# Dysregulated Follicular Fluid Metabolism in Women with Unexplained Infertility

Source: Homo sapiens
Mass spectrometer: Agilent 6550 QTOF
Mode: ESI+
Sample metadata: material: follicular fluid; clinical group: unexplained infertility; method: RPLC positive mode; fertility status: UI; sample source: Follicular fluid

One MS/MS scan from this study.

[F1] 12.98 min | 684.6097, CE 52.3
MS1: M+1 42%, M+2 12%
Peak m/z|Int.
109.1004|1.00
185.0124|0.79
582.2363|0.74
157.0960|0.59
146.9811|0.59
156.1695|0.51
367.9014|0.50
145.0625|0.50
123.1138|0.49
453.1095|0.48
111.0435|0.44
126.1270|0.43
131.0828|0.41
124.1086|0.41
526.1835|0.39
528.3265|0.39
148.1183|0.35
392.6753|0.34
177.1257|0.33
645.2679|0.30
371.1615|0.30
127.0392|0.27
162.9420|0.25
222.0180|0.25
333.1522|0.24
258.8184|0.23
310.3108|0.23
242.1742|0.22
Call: Best ion formula, uncertain: C41H82NO6+. Much of the strong signal is not assigned to this ion.
